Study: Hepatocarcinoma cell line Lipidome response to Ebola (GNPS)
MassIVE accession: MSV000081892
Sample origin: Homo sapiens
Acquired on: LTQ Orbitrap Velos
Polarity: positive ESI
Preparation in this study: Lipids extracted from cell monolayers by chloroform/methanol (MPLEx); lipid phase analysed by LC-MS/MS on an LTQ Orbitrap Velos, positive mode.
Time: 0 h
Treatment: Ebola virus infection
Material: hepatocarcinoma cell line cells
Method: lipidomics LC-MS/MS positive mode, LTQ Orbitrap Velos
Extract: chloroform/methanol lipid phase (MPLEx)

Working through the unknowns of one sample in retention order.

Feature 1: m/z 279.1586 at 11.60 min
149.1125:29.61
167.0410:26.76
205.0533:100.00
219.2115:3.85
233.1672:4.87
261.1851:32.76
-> Ion formula C16H23O4+; adduct and structure open. A better scan would help confirm this. Much of the strong signal is not assigned to this ion.

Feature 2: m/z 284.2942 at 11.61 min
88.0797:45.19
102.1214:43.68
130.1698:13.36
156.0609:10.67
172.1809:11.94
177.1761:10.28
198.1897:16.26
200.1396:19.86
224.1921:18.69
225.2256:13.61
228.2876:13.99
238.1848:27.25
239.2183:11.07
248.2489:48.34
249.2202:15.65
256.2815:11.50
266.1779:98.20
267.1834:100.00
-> Best ion formula, uncertain: C18H38NO+. Much of the strong signal is not assigned to this ion.

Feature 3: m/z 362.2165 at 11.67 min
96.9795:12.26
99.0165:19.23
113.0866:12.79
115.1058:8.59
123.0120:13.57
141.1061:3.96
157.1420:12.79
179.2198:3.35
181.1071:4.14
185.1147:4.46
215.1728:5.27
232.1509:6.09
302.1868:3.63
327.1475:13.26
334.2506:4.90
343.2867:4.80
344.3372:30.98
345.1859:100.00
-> Best ion formula, uncertain: C17H32NO7+. A better scan would help confirm this.

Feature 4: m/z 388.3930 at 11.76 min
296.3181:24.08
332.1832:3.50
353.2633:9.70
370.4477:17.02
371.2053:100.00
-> Best ion formula, uncertain: C27H50N+. A better scan would help confirm this.

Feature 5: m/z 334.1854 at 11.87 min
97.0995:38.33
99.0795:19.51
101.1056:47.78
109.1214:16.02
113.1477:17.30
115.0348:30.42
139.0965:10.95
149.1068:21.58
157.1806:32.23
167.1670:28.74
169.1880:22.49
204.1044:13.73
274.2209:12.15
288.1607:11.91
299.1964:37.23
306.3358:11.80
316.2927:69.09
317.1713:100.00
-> Best ion formula, uncertain: C15H28NO7+. A better scan would help confirm this. Much of the strong signal is not assigned to this ion.

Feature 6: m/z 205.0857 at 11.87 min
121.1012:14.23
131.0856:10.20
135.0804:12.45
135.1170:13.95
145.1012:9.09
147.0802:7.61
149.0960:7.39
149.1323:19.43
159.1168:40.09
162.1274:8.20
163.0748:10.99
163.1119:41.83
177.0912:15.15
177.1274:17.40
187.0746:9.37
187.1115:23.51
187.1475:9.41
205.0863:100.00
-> Best ion formula, uncertain: C12H13O3+. A better scan would help confirm this.

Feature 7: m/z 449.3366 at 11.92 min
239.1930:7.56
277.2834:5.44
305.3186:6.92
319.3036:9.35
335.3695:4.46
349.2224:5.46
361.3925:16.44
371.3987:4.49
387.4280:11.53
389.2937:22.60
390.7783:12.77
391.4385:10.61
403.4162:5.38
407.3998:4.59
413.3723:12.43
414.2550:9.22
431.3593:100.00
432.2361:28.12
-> Best ion formula, uncertain: C26H45N2O4+. A better scan would help confirm this. Much of the strong signal is not assigned to this ion.

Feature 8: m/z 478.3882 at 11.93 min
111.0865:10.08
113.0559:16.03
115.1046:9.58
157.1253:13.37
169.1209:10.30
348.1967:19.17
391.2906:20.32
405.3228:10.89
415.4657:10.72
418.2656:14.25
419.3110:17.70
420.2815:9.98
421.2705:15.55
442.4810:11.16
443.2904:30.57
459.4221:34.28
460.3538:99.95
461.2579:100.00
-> Best ion formula, uncertain: C29H52NO4+. Much of the strong signal is not assigned to this ion.

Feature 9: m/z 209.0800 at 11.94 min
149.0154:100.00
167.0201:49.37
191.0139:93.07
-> Best ion formula, uncertain: C11H13O4+. A better scan would help confirm this. Much of the strong signal is not assigned to this ion.

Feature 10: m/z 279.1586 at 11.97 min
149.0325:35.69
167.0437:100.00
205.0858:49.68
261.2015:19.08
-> Ion formula C16H23O4+; adduct and structure open. A better scan would help confirm this. Much of the strong signal is not assigned to this ion.

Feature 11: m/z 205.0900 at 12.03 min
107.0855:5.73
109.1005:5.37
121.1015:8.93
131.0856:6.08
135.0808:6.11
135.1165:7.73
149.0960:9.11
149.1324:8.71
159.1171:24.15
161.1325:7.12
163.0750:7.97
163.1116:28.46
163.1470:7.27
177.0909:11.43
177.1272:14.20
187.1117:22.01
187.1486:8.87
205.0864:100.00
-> Low-mass fragments fit 109.1005 C8H13+.

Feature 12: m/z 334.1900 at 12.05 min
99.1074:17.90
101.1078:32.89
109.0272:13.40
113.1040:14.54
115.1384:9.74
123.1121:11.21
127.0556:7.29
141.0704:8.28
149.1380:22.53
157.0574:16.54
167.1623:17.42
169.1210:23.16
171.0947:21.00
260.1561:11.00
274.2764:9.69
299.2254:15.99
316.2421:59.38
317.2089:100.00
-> Low-mass fragments fit 141.0704 C11H9+, 101.1078 C5H13N2+.

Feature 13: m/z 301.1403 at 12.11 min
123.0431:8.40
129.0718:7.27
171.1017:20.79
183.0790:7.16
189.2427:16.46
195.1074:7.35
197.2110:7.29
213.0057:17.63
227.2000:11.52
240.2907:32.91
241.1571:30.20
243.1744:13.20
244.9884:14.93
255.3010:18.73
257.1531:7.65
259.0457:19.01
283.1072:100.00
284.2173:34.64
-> Ion formula C16H22NaO4+; adduct and structure open. A better scan would help confirm this. Much of the strong signal is not assigned to this ion.

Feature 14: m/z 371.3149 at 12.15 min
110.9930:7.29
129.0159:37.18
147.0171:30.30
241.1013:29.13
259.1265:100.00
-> Ion formula C22H43O4+; adduct and structure open. A better scan would help confirm this. Much of the strong signal is not assigned to this ion.

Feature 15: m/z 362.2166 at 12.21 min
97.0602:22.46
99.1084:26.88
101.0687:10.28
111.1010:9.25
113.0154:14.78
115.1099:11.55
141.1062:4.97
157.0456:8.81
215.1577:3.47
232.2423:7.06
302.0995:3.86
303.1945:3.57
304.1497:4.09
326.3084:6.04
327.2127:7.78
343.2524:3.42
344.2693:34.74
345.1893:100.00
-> Ion formula C17H32NO7+; adduct and structure open. A better scan would help confirm this.

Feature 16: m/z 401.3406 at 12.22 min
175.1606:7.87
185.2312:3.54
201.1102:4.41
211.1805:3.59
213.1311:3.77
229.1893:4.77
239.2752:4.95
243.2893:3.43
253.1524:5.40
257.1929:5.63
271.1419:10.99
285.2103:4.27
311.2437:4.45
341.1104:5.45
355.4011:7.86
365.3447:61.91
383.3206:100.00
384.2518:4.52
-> Best ion formula, uncertain: C27H45O2+. A better scan would help confirm this. Much of the strong signal is not assigned to this ion.

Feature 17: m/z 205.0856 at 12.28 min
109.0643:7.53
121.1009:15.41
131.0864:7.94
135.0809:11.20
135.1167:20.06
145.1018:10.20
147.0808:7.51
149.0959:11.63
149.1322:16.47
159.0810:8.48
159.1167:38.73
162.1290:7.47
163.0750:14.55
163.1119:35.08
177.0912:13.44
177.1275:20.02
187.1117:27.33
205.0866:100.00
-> Best ion formula, uncertain: C12H13O3+. A better scan would help confirm this.

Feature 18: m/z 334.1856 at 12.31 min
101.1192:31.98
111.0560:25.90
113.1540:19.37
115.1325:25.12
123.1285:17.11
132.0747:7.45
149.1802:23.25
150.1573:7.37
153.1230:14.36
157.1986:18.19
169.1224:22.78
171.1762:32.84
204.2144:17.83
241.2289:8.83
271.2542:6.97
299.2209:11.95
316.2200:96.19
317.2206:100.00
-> Low-mass fragments fit 169.1224 C10H17O2+.

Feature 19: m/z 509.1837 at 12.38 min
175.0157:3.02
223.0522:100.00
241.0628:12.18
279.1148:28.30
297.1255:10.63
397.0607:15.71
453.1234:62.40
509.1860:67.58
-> Likely metal adduct ion. Estimated probability 0.66.

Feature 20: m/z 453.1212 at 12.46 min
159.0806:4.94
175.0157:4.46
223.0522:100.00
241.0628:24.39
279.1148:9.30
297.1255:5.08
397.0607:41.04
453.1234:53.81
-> Precursor loses C4H8 to 397.0607. Formula candidates: C21H27O7P2+ (score 0.34, explains 100%).

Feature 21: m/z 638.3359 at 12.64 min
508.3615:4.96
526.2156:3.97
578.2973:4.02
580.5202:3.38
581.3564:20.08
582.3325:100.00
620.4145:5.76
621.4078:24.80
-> Best ion formula, uncertain: C33H54NO7P2+. This ion alone may not settle the call. Much of the strong signal is not assigned to this ion.

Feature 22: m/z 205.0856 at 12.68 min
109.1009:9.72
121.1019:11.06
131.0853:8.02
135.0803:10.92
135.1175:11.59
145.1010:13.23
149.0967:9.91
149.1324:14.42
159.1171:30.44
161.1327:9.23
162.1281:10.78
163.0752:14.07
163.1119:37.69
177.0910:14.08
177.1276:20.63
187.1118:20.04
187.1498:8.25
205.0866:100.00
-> Best ion formula, uncertain: C12H13O3+. A better scan would help confirm this.

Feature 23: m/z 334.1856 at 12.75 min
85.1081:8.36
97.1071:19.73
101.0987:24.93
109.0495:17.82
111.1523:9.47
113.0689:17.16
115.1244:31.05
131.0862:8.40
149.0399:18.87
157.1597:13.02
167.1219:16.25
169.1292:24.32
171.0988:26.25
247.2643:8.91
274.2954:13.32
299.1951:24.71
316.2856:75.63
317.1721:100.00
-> Best ion formula, uncertain: C15H28NO7+. A better scan would help confirm this. Much of the strong signal is not assigned to this ion.

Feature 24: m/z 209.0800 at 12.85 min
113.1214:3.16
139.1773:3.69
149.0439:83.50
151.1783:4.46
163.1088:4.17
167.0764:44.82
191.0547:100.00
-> Best ion formula, uncertain: C11H13O4+. A better scan would help confirm this. Much of the strong signal is not assigned to this ion.

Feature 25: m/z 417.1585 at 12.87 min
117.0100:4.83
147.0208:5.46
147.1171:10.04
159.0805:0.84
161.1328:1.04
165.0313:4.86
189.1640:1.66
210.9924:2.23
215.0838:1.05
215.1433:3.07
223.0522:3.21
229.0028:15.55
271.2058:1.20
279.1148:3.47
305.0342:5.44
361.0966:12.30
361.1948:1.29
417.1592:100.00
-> Tentatively CC(C)(C)c1ccc(OP2OCC3(COP(O)OC3)CO2)c(C(C)(C)C)c1 (C19H30O6P2, [M+H]+). Estimated probability 0.58.
Fragment ions: 147.0208 = C5H8O3P+ | 147.1171 = C11H15+ | 159.0805 = C11H11O+ | 161.1328 = C12H17+ | 189.1640 = C14H21+ | 210.9924 = C5H9O5P2+ | 215.0838 = C10H16O3P+ | 215.1433 = C15H19O+ | 223.0522 = C11H12O3P+ | 229.0028 = C5H11O6P2+ | 279.1148 = C15H20O3P+ | 305.0342 = C11H15O6P2+ | 361.0966 = C15H23O6P2+ loss of C4H8 | 417.1592 = C19H31O6P2+ (precursor)
Structure candidates for C19H30O6P2 [M+H]+, most likely first: CC(C)(C)c1ccc(OP2OCC3(COP(O)OC3)CO2)c(C(C)(C)C)c1: 0.58 | none of these: 0.42
